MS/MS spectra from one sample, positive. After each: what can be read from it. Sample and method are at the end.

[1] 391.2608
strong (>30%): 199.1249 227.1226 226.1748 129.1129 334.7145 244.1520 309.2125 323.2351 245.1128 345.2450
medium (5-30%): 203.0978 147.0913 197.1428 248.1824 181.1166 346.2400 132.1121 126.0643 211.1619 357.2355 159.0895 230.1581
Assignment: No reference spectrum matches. No confident formula. Precursor loses CH3NO to 346.2400. Small ions: 132.1121 C5H14N3O+. RT 8.3 min.

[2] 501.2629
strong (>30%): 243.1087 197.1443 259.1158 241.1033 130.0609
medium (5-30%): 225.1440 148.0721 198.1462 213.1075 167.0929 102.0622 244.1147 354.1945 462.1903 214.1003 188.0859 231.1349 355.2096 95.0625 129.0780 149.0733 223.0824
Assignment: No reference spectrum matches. No confident formula. RT 9.5 min.

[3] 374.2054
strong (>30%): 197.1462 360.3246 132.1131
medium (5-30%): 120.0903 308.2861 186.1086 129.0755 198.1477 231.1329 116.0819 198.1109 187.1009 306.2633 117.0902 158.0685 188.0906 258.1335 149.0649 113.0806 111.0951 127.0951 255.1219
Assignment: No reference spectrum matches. No confident formula. Small ions: 132.1131 C5H14N3O+, 113.0806 C4H9N4+. RT 9.5 min.

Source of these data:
Species named by the depositors: Colostethus panamansis
Acquired on: maXis
Sample: setting: dorsal skin; extract: ethyl acetate; medium: R2A broth
Dataset: 3D molecular cartography of the Panamanian rocket frog Colostethus panamansis (Dendrobatidae)
Tags: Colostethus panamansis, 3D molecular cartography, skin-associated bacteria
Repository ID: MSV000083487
